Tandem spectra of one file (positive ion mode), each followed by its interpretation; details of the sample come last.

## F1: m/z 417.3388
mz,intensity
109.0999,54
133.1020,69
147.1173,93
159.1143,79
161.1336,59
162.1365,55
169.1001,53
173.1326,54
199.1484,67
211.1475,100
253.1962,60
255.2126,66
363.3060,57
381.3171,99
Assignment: Neutral losses: 2 H2O to 381.3171, 3 H2O to 363.3060. [M+H-2H2O]+ of C27H48O5; a weak lead is 5beta-cholestane-3alpha,7alpha,12alpha,24,26-pentol, CC(CO)C(O)CCC(C)C1CCC2C3C(O)CC4CC(O)CCC4(C)C3CC(O)C12C or something close to it. Likely class: Steroids and steroid derivatives. Eluted at 7.7 min.

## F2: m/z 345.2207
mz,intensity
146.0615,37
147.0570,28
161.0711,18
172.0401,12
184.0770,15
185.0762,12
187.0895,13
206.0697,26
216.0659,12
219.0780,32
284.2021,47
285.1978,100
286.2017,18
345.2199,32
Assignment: Neutral losses: C2H4O2 to 285.1978. C20H29N2O3+; most likely C20H28N2O3 as [M+H]+. No structure assigned. Eluted at 7.3 min.

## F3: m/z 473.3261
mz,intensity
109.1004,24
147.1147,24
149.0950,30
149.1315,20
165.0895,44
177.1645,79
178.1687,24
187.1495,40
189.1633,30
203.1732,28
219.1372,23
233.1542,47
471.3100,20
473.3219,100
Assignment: Best ion formula, uncertain: C29H45O5+. This ion alone may not settle the call. Eluted at 8.3 min.

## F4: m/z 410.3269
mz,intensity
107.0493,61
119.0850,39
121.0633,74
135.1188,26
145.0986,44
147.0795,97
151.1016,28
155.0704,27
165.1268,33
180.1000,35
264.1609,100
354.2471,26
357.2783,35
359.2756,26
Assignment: Best ion formula, uncertain: C24H44NO4+. A better scan would help confirm this. Eluted at 6.5 min.

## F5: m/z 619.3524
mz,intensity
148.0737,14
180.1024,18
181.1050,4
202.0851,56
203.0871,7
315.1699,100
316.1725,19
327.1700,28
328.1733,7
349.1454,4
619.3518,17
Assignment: [M+Na]+ of C33H48N4O6, probably Stercobilinogen, CCC1C(=O)NC(Cc2[nH]c(Cc3[nH]c(CC4NC(=O)C(C)C4CC)c(C)c3CCC(=O)O)c(CCC(=O)O)c2C)C1C. Eluted at 7.5 min.
Chance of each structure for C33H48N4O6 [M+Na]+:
  Stercobilinogen, CCC1C(=O)NC(Cc2[nH]c(Cc3[nH]c(CC4NC(=O)C(C)C4CC)c(C)c3CCC(=O)O)c(CCC(=O)O)c2C)C1C: 75%
  none of these: 25%

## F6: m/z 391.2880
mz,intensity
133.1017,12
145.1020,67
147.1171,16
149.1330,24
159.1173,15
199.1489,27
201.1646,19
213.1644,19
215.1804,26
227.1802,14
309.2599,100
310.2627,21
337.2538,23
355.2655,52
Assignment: Neutral losses: 2 H2O to 355.2655, 3 H2O to 337.2538. Tentatively 12-Ketolithocholic acid, CC(CCC(=O)O)C1CCC2C3CCC4CC(O)CCC4(C)C3CC(=O)C12C (C24H38O4, [M+H]+). Likely class: Steroids and steroid derivatives. Eluted at 7.8 min.
Chance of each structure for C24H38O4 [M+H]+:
  12-Ketolithocholic acid, CC(CCC(=O)O)C1CCC2C3CCC4CC(O)CCC4(C)C3CC(=O)C12C: 56%
  CC(CC(O)C(=O)O)C1CCC2C3CCC4CCCCC4(C)C3CC(=O)C12C: 5%
  7beta-Hydroxy-12-oxo-5beta-cholan-24-oic Acid, CC(CCC(=O)O)C1CCC2C3C(O)CC4CCCCC4(C)C3CC(=O)C12C: 4%
  none of these: 35%

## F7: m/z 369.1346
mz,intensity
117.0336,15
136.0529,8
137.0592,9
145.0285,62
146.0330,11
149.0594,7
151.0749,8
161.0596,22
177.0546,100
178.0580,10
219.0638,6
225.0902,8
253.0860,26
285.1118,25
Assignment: [M+H]+ of C21H20O6, probably curcumin, COc1cc(C=CC(=O)CC(=O)C=Cc2ccc(O)c(OC)c2)ccc1O. Eluted at 8.0 min.
Chance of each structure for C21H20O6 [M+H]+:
  curcumin, COc1cc(C=CC(=O)CC(=O)C=Cc2ccc(O)c(OC)c2)ccc1O: 84%
  none of these: 16%

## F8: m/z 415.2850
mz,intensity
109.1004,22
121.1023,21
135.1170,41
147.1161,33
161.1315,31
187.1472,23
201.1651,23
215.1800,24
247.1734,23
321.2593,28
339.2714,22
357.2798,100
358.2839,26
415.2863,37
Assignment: C24H40NaO4+; most likely C24H40O4 as [M+Na]+. No structure assigned. Likely class: Steroids and steroid derivatives. A better scan would help confirm this. Eluted at 7.8 min.
Chance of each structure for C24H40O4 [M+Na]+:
  Deoxycholic acid, CC(CCC(=O)O)C1CCC2C3CCC4CC(O)CCC4(C)C3CC(O)C12C: 21%
  1beta,3alpha-Dihydroxy-5beta-cholan-24-oic Acid, CC(CCC(=O)O)C1CCC2C3CCC4CC(O)CC(O)C4(C)C3CCC12C: 8%
  CC(CCC(=O)O)C1CCC2C3CCC4CC(O)CCC4(C)C3C(O)CC12C: 6%
  3beta,4beta-Dihydroxy-5beta-cholan-24-oic acid, CC(CCC(=O)O)C1CCC2C3CCC4C(O)C(O)CCC4(C)C3CCC12C: 6%
  ChenoDeoxyCholic acid, CC(CCC(=O)O)C1CCC2C3C(O)CC4CC(O)CCC4(C)C3CCC12C: 5%
  none of these: 54%

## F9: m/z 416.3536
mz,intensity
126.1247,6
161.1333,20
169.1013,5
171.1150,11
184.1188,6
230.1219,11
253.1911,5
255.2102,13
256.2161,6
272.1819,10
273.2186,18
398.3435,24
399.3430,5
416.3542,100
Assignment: Neutral losses: H2O to 398.3435. Tentatively Tomatidine, CC1CCC2(NC1)OC1CC3C4CCC5CC(O)CCC5(C)C4CCC3(C)C1C2C (C27H45NO2, [M+H]+). Eluted at 6.8 min.

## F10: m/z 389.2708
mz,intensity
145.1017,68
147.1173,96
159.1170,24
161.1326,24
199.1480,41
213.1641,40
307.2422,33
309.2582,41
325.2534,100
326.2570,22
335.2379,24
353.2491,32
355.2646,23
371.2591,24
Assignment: Neutral losses: H2O to 371.2591, 2 H2O to 353.2491, 3 H2O to 335.2379, CH2O2 + H2O to 325.2534. Tentatively 3,12-Diketocholanic acid, CC(CCC(=O)O)C1CCC2C3CCC4CC(=O)CCC4(C)C3CC(=O)C12C (C24H36O4, [M+H]+). Likely class: Steroids and steroid derivatives. Eluted at 8.0 min.
Chance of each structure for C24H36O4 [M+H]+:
  3,12-Diketocholanic acid, CC(CCC(=O)O)C1CCC2C3CCC4CC(=O)CCC4(C)C3CC(=O)C12C: 68%
  7,12-Dioxo-5beta-cholan-24-oic acid, CC(CCC(=O)O)C1CCC2C3C(=O)CC4CCCCC4(C)C3CC(=O)C12C: 3%
  none of these: 29%

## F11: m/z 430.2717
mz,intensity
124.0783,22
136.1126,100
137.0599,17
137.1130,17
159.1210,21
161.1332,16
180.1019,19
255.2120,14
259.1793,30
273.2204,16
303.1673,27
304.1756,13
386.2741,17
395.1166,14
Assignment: Best ion formula, uncertain: C24H41KNO3+. Likely class: Steroids and steroid derivatives. This ion alone may not settle the call. Eluted at 6.6 min.

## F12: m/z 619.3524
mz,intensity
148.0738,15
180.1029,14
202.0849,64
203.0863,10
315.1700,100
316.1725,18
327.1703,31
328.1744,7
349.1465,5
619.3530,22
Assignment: [M+Na]+ of C33H48N4O6, probably Stercobilinogen, CCC1C(=O)NC(Cc2[nH]c(Cc3[nH]c(CC4NC(=O)C(C)C4CC)c(C)c3CCC(=O)O)c(CCC(=O)O)c2C)C1C. Eluted at 7.5 min.
Chance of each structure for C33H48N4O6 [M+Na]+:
  Stercobilinogen, CCC1C(=O)NC(Cc2[nH]c(Cc3[nH]c(CC4NC(=O)C(C)C4CC)c(C)c3CCC(=O)O)c(CCC(=O)O)c2C)C1C: 76%
  none of these: 24%

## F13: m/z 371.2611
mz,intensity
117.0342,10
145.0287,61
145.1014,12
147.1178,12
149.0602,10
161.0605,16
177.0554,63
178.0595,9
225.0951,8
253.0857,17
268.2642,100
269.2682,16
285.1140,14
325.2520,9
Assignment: Best ion formula, uncertain: C24H35O3+. A better scan would help confirm this. Eluted at 8.0 min.

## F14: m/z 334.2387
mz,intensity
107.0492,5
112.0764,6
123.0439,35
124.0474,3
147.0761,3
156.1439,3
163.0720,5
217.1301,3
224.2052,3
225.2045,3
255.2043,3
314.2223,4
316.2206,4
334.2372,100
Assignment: Best ion formula, uncertain: C20H32NO3+. Eluted at 8.0 min.

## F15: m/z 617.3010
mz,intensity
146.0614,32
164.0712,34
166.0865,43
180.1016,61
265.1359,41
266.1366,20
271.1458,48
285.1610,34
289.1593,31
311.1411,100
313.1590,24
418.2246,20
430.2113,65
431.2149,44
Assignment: C34H41N4O7+; most likely C34H40N4O7 as [M+H]+. No structure assigned. A better scan would help confirm this. Eluted at 6.9 min.

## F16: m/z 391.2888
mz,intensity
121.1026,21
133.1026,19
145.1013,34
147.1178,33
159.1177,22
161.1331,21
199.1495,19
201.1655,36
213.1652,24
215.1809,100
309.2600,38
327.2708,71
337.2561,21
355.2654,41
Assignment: Neutral losses: 2 H2O to 355.2654, 3 H2O to 337.2561, CH2O2 + H2O to 327.2708. C24H39O4+; most likely C24H38O4 as [M+H]+. No structure assigned. Likely class: Steroids and steroid derivatives. Eluted at 7.4 min.
Chance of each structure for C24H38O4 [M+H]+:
  3alpha,12beta-Dihydroxy-5beta-chol-9(11)-en-24-oic Acid, CC(CCC(=O)O)C1CCC2C3CCC4CC(O)CCC4(C)C3=CC(O)C12C: 30%
  7beta-Hydroxy-12-oxo-5beta-cholan-24-oic Acid, CC(CCC(=O)O)C1CCC2C3C(O)CC4CCCCC4(C)C3CC(=O)C12C: 8%
  3a,7k-chenodeoxy-cholic-acid, CC(CCC(=O)O)C1CCC2C3C(=O)CC4CC(O)CCC4(C)C3CCC12C: 5%
  CC(CC(O)C(=O)O)C1CCC2C3CCC4CCCCC4(C)C3CC(=O)C12C: 4%
  none of these: 53%

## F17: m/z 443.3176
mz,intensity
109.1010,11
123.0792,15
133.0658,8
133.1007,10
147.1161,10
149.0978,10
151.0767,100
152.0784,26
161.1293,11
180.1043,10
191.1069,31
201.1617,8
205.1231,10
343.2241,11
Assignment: Best ion formula, uncertain: C28H43O4+. A better scan would help confirm this. Eluted at 7.6 min.
Chance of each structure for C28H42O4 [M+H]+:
  CC(=CCCC(C)=CCCC1(C)CCc2cc(O)c(C)c(C)c2O1)CCC=C(CO)CO: 11%
  CC(=CCCC1(C)CCc2c(C)c(O)cc(C)c2O1)CCC=C(C)CCCC(C)C(=O)O: 5%
  atomaric acid, COc1cc(C)c(O)c(CC2(C)C(C)CCC3(C)C(CCC(=O)O)C(=C(C)C)CCC23)c1: 4%
  none of these: 80%

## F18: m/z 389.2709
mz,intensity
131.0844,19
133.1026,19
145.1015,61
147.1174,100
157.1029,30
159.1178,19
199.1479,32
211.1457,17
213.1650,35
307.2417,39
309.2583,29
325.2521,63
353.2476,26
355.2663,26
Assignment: Neutral losses: 2 H2O to 353.2476, CH2O2 + H2O to 325.2521. Tentatively 3,12-Diketocholanic acid, CC(CCC(=O)O)C1CCC2C3CCC4CC(=O)CCC4(C)C3CC(=O)C12C (C24H36O4, [M+H]+). Likely class: Steroids and steroid derivatives. Eluted at 8.2 min.
Chance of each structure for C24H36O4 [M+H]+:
  3,12-Diketocholanic acid, CC(CCC(=O)O)C1CCC2C3CCC4CC(=O)CCC4(C)C3CC(=O)C12C: 66%
  7,12-Dioxo-5beta-cholan-24-oic acid, CC(CCC(=O)O)C1CCC2C3C(=O)CC4CCCCC4(C)C3CC(=O)C12C: 3%
  none of these: 31%

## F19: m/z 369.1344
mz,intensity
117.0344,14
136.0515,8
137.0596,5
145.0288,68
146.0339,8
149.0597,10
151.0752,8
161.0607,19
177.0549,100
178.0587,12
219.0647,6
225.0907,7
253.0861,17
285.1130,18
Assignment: [M+H]+ of C21H20O6, probably curcumin, COc1cc(C=CC(=O)CC(=O)C=Cc2ccc(O)c(OC)c2)ccc1O. Eluted at 8.0 min.
Chance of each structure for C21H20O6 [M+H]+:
  curcumin, COc1cc(C=CC(=O)CC(=O)C=Cc2ccc(O)c(OC)c2)ccc1O: 85%
  none of these: 15%

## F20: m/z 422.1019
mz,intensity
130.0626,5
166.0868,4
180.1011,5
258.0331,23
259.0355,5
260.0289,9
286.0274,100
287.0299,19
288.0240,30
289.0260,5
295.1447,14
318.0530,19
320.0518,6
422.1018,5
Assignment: [M+H]+ of C20H20ClNO7, probably O-Des[2-aminoethyl]-O-carboxymethyl dehydroamlodipine, CCOC(=O)c1c(COCC(=O)O)nc(C)c(C(=O)OC)c1-c1ccccc1Cl. Likely class: Benzene and substituted derivatives. Eluted at 6.9 min.
Chance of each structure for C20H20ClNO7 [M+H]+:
  O-Des[2-aminoethyl]-O-carboxymethyl dehydroamlodipine, CCOC(=O)c1c(COCC(=O)O)nc(C)c(C(=O)OC)c1-c1ccccc1Cl: 87%
  none of these: 13%

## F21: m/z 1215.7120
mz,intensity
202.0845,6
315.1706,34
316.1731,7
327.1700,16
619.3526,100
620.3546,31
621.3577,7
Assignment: Best ion formula, uncertain: C66H96N8NaO12+. Some main peaks are unassigned, so the spectrum may be mixed. Eluted at 7.5 min.

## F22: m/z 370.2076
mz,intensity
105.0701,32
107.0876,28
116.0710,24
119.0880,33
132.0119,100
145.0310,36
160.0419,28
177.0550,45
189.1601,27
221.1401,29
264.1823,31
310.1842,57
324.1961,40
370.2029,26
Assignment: Neutral losses: C2H4O2 to 310.1842. Best ion formula, uncertain: C19H32NO4S+. A better scan would help confirm this. Eluted at 7.2 min.

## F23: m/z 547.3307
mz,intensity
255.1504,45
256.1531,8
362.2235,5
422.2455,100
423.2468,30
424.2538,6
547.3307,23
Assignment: C32H43N4O4+; most likely C32H42N4O4 as [M+H]+. No structure assigned. Likely class: Tetrapyrroles and derivatives. Eluted at 6.9 min.

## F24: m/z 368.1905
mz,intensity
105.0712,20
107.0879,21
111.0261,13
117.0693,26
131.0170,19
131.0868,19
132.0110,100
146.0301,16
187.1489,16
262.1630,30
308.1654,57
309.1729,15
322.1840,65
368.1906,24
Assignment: Neutral losses: CH2O2 to 322.1840, C2H4O2 to 308.1654. C19H30NO4S+; most likely C19H29NO4S as [M+H]+. No structure assigned. Eluted at 6.5 min.

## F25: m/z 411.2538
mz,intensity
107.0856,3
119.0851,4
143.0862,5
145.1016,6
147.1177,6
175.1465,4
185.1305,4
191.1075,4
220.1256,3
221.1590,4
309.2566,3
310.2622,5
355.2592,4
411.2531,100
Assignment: Tentatively 3,12-Diketocholanic acid, CC(CCC(=O)O)C1CCC2C3CCC4CC(=O)CCC4(C)C3CC(=O)C12C (C24H36O4, [M+Na]+). Likely class: Steroids and steroid derivatives. This ion alone may not settle the call. Eluted at 8.0 min.

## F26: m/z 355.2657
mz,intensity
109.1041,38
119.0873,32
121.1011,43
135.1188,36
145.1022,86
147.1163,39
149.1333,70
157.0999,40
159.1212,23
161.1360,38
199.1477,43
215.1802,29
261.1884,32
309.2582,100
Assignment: Neutral losses: CH2O2 to 309.2582. Best ion formula, uncertain: C24H35O2+. A better scan would help confirm this. Eluted at 7.9 min.

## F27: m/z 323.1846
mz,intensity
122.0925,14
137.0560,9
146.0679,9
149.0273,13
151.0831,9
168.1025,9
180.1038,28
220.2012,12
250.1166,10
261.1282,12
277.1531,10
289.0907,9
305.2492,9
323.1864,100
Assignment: The ion is C16H28NaO5+. This ion alone may not settle the call. Eluted at 6.6 min.

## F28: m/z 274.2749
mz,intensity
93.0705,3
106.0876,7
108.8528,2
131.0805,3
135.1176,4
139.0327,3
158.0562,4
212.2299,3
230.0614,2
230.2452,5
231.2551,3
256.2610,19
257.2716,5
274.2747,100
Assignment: Best ion formula, uncertain: C16H36NO2+. Eluted at 7.0 min.
Chance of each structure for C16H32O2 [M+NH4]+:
  Palmitic acid, CCCCCCCCCCCCCCCC(=O)O: 22%
  none of these: 78%

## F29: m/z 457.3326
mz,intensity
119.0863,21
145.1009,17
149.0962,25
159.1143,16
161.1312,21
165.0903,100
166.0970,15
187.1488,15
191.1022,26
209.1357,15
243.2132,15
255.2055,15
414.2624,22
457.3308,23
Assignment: Best ion formula, uncertain: C29H45O4+. Eluted at 8.1 min.
Chance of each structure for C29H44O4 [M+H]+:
  CC(=CCCC(C)=CCCC1(C)CCc2c(C)c(O)c(C)c(C)c2O1)CCC=C(CO)CO: 37%
  none of these: 63%

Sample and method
Organism: Homo sapiens
Acquired on: maXis
Study design: MS/MS data were collected from human stool samples in a time course study.
Method: maXis instrument, MS/MS
Material: stool
Data set: Human Stool Study from Human Stool
Keywords: Human, Time Course, Stool
MassIVE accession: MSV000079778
